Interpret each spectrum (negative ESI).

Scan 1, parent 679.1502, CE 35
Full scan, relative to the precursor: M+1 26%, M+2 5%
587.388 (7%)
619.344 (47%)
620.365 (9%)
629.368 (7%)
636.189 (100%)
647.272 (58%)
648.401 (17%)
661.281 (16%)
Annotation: Composition C30H31O18-; not identified further. This scan alone may not settle the call. Much of the strong signal is not assigned to this ion. tR 49.1 min.

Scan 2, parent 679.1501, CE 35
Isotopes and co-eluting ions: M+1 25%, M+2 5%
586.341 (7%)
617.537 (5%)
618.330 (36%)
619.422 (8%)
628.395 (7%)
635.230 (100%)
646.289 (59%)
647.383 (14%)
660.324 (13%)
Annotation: Composition C30H31O18-; not identified further. This scan alone may not settle the call. Much of the strong signal is not assigned to this ion. tR 49.1 min.

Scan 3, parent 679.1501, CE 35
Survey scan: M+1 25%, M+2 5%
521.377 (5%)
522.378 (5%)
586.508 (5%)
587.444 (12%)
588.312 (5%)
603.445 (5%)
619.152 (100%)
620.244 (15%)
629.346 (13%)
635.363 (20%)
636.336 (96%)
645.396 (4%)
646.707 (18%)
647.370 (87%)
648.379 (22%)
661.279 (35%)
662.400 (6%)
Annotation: Composition C30H31O18-; not identified further. This scan alone may not settle the call. Much of the strong signal is not assigned to this ion. tR 49.1 min.

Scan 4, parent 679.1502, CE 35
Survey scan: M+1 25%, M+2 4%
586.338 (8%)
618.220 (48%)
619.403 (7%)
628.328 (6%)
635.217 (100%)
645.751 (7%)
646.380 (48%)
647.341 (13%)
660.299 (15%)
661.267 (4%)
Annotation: Composition C30H31O18-; not identified further. This scan alone may not settle the call. Much of the strong signal is not assigned to this ion. tR 49.1 min.

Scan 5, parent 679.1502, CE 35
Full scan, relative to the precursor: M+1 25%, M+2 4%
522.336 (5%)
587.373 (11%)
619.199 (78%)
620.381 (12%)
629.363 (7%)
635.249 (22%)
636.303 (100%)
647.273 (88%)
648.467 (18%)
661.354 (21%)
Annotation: Composition C30H31O18-; not identified further. This scan alone may not settle the call. Much of the strong signal is not assigned to this ion. tR 49.1 min.

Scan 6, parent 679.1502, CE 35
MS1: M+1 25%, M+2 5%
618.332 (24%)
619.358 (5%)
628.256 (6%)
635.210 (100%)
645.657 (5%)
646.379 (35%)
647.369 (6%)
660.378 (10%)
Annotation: Composition C30H31O18-; not identified further. This scan alone may not settle the call. Much of the strong signal is not assigned to this ion. tR 49.2 min.

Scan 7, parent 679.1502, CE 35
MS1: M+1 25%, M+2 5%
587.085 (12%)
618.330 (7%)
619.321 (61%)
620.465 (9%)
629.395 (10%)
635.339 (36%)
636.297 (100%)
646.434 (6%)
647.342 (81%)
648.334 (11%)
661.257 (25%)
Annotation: Composition C30H31O18-; not identified further. This scan alone may not settle the call. Much of the strong signal is not assigned to this ion. tR 49.2 min.

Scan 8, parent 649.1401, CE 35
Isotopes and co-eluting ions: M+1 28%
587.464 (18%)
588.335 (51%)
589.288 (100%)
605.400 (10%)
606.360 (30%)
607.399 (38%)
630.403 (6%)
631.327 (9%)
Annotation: Tentative composition C29H29O17-. This scan alone may not settle the call. Much of the strong signal is not assigned to this ion. tR 49.3 min.

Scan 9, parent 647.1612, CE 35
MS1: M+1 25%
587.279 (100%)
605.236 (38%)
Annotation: Composition C30H31O16-; not identified further. This scan alone may not settle the call. Much of the strong signal is not assigned to this ion. tR 49.3 min.

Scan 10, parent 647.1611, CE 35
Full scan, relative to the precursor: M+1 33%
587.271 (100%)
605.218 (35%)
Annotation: Composition C30H31O16-; not identified further. This scan alone may not settle the call. Much of the strong signal is not assigned to this ion. tR 49.3 min.

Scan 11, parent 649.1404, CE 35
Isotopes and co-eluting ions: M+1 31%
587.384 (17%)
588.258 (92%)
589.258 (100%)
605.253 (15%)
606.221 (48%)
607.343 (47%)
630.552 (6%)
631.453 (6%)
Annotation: Tentative composition C29H29O17-. This scan alone may not settle the call. Much of the strong signal is not assigned to this ion. tR 49.4 min.

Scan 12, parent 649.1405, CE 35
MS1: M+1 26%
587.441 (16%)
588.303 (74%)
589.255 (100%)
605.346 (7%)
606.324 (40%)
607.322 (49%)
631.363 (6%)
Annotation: Tentative composition C29H29O17-. This scan alone may not settle the call. Much of the strong signal is not assigned to this ion. tR 49.4 min.

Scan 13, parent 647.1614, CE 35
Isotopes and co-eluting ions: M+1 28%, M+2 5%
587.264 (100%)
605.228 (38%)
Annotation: Composition C30H31O16-; not identified further. This scan alone may not settle the call. Much of the strong signal is not assigned to this ion. tR 49.4 min.

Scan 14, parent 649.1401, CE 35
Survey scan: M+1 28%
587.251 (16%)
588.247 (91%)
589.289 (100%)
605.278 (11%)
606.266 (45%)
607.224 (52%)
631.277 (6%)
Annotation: Tentative composition C29H29O17-. This scan alone may not settle the call. Much of the strong signal is not assigned to this ion. tR 49.4 min.

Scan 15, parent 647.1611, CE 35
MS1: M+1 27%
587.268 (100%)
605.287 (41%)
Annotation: Composition C30H31O16-; not identified further. This scan alone may not settle the call. Much of the strong signal is not assigned to this ion. tR 49.4 min.

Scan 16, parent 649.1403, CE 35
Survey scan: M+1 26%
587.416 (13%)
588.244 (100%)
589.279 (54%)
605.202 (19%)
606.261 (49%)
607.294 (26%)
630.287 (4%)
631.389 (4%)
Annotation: Tentative composition C29H29O17-. This scan alone may not settle the call. Much of the strong signal is not assigned to this ion. tR 49.4 min.

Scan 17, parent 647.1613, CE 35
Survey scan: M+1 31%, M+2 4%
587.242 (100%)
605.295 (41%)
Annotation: Composition C30H31O16-; not identified further. This scan alone may not settle the call. Much of the strong signal is not assigned to this ion. tR 49.4 min.

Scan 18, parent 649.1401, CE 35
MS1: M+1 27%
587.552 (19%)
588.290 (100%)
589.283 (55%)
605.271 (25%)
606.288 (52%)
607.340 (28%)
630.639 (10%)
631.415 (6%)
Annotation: Tentative composition C29H29O17-. This scan alone may not settle the call. Much of the strong signal is not assigned to this ion. tR 49.5 min.

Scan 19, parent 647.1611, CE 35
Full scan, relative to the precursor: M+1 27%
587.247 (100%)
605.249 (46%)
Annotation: Composition C30H31O16-; not identified further. This scan alone may not settle the call. Much of the strong signal is not assigned to this ion. tR 49.5 min.

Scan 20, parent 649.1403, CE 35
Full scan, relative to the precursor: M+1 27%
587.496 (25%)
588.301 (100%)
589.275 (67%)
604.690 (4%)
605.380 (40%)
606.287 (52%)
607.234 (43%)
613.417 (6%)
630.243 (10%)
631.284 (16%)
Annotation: Tentative composition C29H29O17-. This scan alone may not settle the call. Much of the strong signal is not assigned to this ion. tR 49.5 min.

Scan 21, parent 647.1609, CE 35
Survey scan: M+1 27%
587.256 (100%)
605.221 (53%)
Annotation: Composition C30H31O16-; not identified further. This scan alone may not settle the call. Much of the strong signal is not assigned to this ion. tR 49.5 min.

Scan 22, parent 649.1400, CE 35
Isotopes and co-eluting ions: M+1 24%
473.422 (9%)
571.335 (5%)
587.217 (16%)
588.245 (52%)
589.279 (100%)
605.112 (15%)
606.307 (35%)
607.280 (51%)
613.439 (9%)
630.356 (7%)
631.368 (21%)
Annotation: Tentative composition C29H29O17-. This scan alone may not settle the call. Much of the strong signal is not assigned to this ion. tR 49.5 min.

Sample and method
Listed for the study as a whole: Petroselinum crispum, blank sample
MS platform: LTQ-FT (Thermo Fisher Scientific)
Run details: tissue: shoot; cultivar: Paramount; treatment: cultivation shelf grown; organism: Petroselinum crispum
Dataset: LC-MS analysis of parsley
Repository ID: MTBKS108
